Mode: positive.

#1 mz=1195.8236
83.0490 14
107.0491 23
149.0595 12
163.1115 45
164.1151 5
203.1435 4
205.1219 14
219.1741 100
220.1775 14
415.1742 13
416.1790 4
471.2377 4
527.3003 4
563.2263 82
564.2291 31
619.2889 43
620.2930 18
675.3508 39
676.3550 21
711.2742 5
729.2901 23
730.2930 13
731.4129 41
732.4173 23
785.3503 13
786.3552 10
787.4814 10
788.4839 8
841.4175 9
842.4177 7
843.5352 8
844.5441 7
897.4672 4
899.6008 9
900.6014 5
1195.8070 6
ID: Low-mass fragments fit 163.1115 C11H15O+, 107.0491 C7H7O+, 83.0490 C5H7O+. Retention 639 s.

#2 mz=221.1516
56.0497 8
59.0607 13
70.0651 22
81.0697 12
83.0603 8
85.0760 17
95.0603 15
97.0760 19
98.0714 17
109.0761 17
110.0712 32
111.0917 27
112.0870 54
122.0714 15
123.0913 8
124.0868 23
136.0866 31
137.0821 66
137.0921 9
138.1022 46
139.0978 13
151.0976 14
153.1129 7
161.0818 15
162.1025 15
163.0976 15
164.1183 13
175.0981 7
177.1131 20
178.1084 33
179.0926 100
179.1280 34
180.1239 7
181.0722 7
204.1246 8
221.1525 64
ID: Low-mass fragments fit 164.1183 C9H14N3+, 163.0976 C8H11N4+, 162.1025 C9H12N3+, 161.0818 C8H9N4+, 153.1129 C7H13N4+, 151.0976 C7H11N4+, 139.0978 C6H11N4+, 138.1022 C7H12N3+, 137.0821 C6H9N4+, 136.0866 C7H10N3+, 124.0868 C6H10N3+, 122.0714 C6H8N3+, 112.0870 C5H10N3+, 110.0712 C5H8N3+, 98.0714 C4H8N3+, 85.0760 C4H9N2+, 81.0697 C6H9+, 70.0651 C4H8N+, 59.0607 C2H7N2+, 56.0497 C3H6N+. Retention 607 s.

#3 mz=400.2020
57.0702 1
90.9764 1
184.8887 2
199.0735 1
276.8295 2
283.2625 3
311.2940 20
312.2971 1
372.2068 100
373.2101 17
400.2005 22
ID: Tentative formulas, best first: C25H26N3O2+ 0.34. Neutral losses: CO to 372.2068. Retention 725 s.

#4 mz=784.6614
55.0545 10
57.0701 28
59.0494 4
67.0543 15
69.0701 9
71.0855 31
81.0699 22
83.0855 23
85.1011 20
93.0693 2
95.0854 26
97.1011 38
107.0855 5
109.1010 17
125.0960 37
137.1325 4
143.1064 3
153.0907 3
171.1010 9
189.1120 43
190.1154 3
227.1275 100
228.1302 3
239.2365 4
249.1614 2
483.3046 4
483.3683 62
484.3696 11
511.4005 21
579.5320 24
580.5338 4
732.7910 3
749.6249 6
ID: Low-mass fragments fit 171.1010 C9H15O3+, 109.1010 C8H13+, 97.1011 C7H13+, 95.0854 C7H11+, 85.1011 C6H13+, 83.0855 C6H11+, 81.0699 C6H9+, 71.0855 C5H11+, 69.0701 C5H9+, 67.0543 C5H7+, 57.0701 C4H9+, 55.0545 C4H7+. Retention 622 s.

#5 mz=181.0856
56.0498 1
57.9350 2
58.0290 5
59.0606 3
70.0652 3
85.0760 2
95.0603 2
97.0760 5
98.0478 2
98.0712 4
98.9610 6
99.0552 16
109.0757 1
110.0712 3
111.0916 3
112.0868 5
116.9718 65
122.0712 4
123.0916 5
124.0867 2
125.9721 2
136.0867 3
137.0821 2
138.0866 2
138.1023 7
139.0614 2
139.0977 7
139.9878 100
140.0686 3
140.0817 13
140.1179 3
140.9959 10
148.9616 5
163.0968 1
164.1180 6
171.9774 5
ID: Best ion formula, uncertain: C10H13O3+. The call may need more than this one scan. Much of the strong signal is not assigned to this ion. Retention 654 s.

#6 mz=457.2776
51.9349 1
57.0703 2 C4H9+
89.0598 2 C4H9O2+
93.0701 2 C7H9+
95.0854 3 C7H11+
115.0751 2 C6H11O2+
119.0857 1 C9H11+
297.9801 1
457.2768 100 C22H42NaO8+ (precursor)
ID: Best ion formula, uncertain: C22H42NaO8+. This ion alone may not settle the call. Retention 593 s.

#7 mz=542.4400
57.0702 9 C4H9+
67.0546 4 C5H7+
69.0701 4
71.0855 8 C5H11+
79.0547 4
81.0699 52 C6H9+
83.0495 4
83.0858 6 C6H11+
85.1011 6 C6H13+
89.0596 8
92.0886 4
93.0699 6 C7H9+
95.0855 7 C7H11+
97.0647 5 C6H9O+
97.1011 5 C7H13+
98.8685 4
99.0438 6 C5H7O2+
101.0596 18 C5H9O2+
109.1012 7 C8H13+
121.1012 5 C9H13+
128.1037 4
129.0548 5 C6H9O3+
133.0857 7
145.1010 5 C11H13+
147.1168 4 C11H15+
149.0963 18 C10H13O+
163.1110 8 C11H15O+
167.1061 44 C10H15O2+
181.1219 6 C11H17O2+
191.1062 24 C12H15O2+
209.1167 100 C12H17O3+
227.1279 21 C12H19O4+
409.0925 6
410.0952 19
507.4039 43 C31H55O5+ (H2O + NH3 lost)
508.4028 5
ID: Ion C31H60NO6+, likely [M+NH4]+ of C31H56O6; structure open. This scan alone may not settle the call. Retention 579 s.

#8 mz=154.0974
59.0606 8 C2H7N2+ (C5H5NO lost)
60.0446 7 C2H6NO+ (C5H6N2 lost)
68.0495 8 C4H6N+ (C3H6N2O lost)
70.0651 18 C4H8N+ (C3H4N2O lost)
71.0603 11 C3H7N2+ (C4H5NO lost)
72.0443 15 C3H6NO+ (C4H6N2 lost)
72.0808 8 C4H10N+ (C3H2N2O lost)
83.0603 20 C4H7N2+ (C3H5NO lost)
85.0759 16 C4H9N2+ (C3H3NO lost)
86.0599 6 C4H8NO+ (C3H4N2 lost)
89.0018 17
95.0603 25 C5H7N2+ (C2H5NO lost)
96.0807 6 C6H10N+ (CH2N2O lost)
97.0759 14 C5H9N2+ (C2H3NO lost)
98.0072 11
101.0111 9
109.0760 15 C6H9N2+ (CH3NO lost)
110.0712 22 C5H8N3+ (C2H4O lost)
111.0441 9
111.0799 13
111.0915 45 C6H11N2+ (HNCO lost)
112.0178 58
112.0505 23 C4H6N3O+ (C3H6 lost)
112.0868 100 C5H10N3+ (C2H2O lost)
113.0165 18
113.0346 8
113.0708 21 C5H9N2O+ (C2H3N lost)
113.0894 9
113.1071 8
114.0911 16 C6H12NO+ (CN2 lost)
114.1023 14
125.0597 8
136.0867 33 C7H10N3+ (H2O lost)
137.1069 10
138.1024 10
154.0974 27 C7H12N3O+ (precursor)
ID: Tentatively N-Acetylhistamine, CC(=O)NCCc1c[nH]cn1 or a related isomer (C7H11N3O, [M+H]+). Retention 661 s.
Candidates for C7H11N3O [M+H]+, with the chance of each: 0.49 N-Acetylhistamine, CC(=O)NCCc1c[nH]cn1; 0.51 not listed

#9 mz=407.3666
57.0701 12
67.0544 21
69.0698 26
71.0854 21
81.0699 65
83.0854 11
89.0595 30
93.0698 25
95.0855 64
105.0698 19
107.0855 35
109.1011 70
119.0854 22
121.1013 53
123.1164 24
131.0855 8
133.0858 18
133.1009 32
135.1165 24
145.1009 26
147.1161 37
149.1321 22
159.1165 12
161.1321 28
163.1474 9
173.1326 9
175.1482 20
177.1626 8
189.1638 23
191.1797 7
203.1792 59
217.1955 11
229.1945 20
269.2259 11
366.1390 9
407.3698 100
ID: Low-mass fragments fit 173.1326 C13H17+, 163.1474 C12H19+, 161.1321 C12H17+, 159.1165 C12H15+, 149.1321 C11H17+, 145.1009 C11H13+, 135.1165 C10H15+, 133.1009 C10H13+, 133.0858 C6H13O3+, 131.0855 C10H11+, 123.1164 C9H15+, 121.1013 C9H13+, 119.0854 C9H11+, 109.1011 C8H13+, 107.0855 C8H11+, 105.0698 C8H9+, 95.0855 C7H11+, 93.0698 C7H9+, 89.0595 C4H9O2+, 83.0854 C6H11+, 81.0699 C6H9+, 71.0854 C5H11+, 69.0698 C5H9+, 67.0544 C5H7+, 57.0701 C4H9+. Retention 569 s.

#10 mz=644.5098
55.0546 16 C4H7+
57.0702 43 C4H9+
59.0495 9 C3H7O+
67.0543 48 C5H7+
71.0494 9 C4H7O+
71.0856 58 C5H11+
81.0700 45 C6H9+
83.0856 32 C6H11+
85.1009 13 C6H13+
89.0601 11
93.0700 13 C7H9+
95.0855 53 C7H11+
97.1012 33 C7H13+
99.0435 11 C5H7O2+
107.0854 14 C8H11+
109.1012 87 C8H13+
111.0804 9 C7H11O+
121.1012 12 C9H13+
123.1171 9 C9H15+
125.0960 45
133.0860 11
137.1324 9 C10H17+
155.1064 15 C9H15O2+
163.1116 9 C11H15O+
173.1176 66 C9H17O3+
229.1429 41 C12H21O4+
313.2733 44 C19H37O3+
317.1686 9
347.2178 10
353.2313 17 C20H33O5+
361.1985 31
371.2423 41 C20H35O6+
455.3721 34 C27H51O5+ (C9H19NO3 lost)
467.3729 100 C28H51O5+ (C8H19NO3 lost)
468.3761 11
609.4700 9 C36H65O7+ (H2O + NH3 lost)
ID: Best ion formula, uncertain: C36H70NO8+. Retention 575 s.

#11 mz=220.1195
56.0497 8 C3H6N+ (C7H8N4O lost)
59.0606 13 C2H7N2+ (C8H7N3O lost)
68.0496 8 C4H6N+ (C6H8N4O lost)
70.0651 10 C4H8N+ (C6H6N4O lost)
85.0758 7 C4H9N2+ (C6H5N3O lost)
87.0440 8
95.0602 12 C5H7N2+ (C5H7N3O lost)
96.0554 7 C4H6N3+ (C6H8N2O lost)
97.0757 11 C5H9N2+ (C5H5N3O lost)
98.0714 11 C4H8N3+ (C6H6N2O lost)
109.0759 13 C6H9N2+ (C4H5N3O lost)
110.0711 27 C5H8N3+ (C5H6N2O lost)
111.0917 19 C6H11N2+ (C4H3N3O lost)
112.0868 25 C5H10N3+ (C5H4N2O lost)
120.0554 8 C6H6N3+ (C4H8N2O lost)
122.0710 11 C6H8N3+ (C4H6N2O lost)
123.0916 7 C7H11N2+ (C3H3N3O lost)
134.0712 7 C7H8N3+ (C3H6N2O lost)
135.0661 7 C6H7N4+ (C4H7NO lost)
136.0871 23 C7H10N3+ (C3H4N2O lost)
137.0821 73 C6H9N4+ (C4H5NO lost)
138.1023 15 C7H12N3+ (C3H2N2O lost)
149.0816 8 C7H9N4+ (C3H5NO lost)
151.0977 14 C7H11N4+ (C3H3NO lost)
161.0822 17 C8H9N4+ (C2H5NO lost)
162.1025 15 C9H12N3+ (CH2N2O lost)
163.0979 10 C8H11N4+ (C2H3NO lost)
165.1135 7 C8H13N4+ (C2HNO lost)
175.0978 9 C9H11N4+ (CH3NO lost)
177.1133 24
178.1086 42 C8H12N5+ (C2H2O lost)
179.0926 100 C8H11N4O+ (C2H3N lost)
179.1281 15
202.1081 12 C10H12N5+ (H2O lost)
203.1284 16
220.1186 25 C10H14N5O+ (precursor)
ID: Best ion formula, uncertain: C10H14N5O+. Retention 703 s.

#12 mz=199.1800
57.0701 4
66.0339 4
67.0543 2
69.0701 4
70.0651 4
72.0444 1
74.0964 52 C4H12N+ (C7H11NO lost)
81.0699 5 C6H9+ (C5H14N2O lost)
83.0855 7 C6H11+ (C5H12N2O lost)
85.0648 1
85.0760 4 C4H9N2+ (C7H14O lost)
91.0542 30 C7H7+ (C4H16N2O lost)
92.0575 4
93.0699 2
95.0854 4 C7H11+ (C4H12N2O lost)
97.0647 2
97.1011 3
100.0756 18 C5H10NO+ (C6H13N lost)
102.0913 9 C5H12NO+ (C6H11N lost)
107.0855 3
110.0711 5
117.9598 4
118.0399 7
121.1012 1
135.9701 2
136.0504 7
153.0907 2
153.1133 8
158.1538 100 C9H20NO+ (C2H3N lost)
158.9857 5
159.0664 18
159.1575 6
160.0741 12
163.1484 4
177.0788 2
199.1800 24 C11H23N2O+ (precursor)
ID: Ion formula C11H23N2O+; adduct and structure open. This scan alone may not settle the call. Retention 587 s.

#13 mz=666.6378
57.0702 3
59.0494 3
69.0700 1
71.0853 2
85.1010 2
97.1015 1
109.1009 2
169.0627 1
247.8836 1
278.3274 1
283.2626 1
284.7133 1
311.2940 100 C20H39O2+
312.2967 14
346.6779 1
666.6428 24 C42H84NO4+ (precursor)
ID: Best ion formula, uncertain: C42H84NO4+. Retention 666 s.
Candidates for C42H84NO4 [M]+, with the chance of each: 0.30 dimethylbis[2-(octadecanoyloxy)ethyl]azanium, CCCCCCCCCCCCCCCCCC(=O)OCC[N+](C)(C)CCOC(=O)CCCCCCCCCCCCCCCCC; 0.70 not listed

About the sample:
Instrument: Q Exactive
Run details: run type: blank; method: C18 positive ESI Q Exactive Plus
Project: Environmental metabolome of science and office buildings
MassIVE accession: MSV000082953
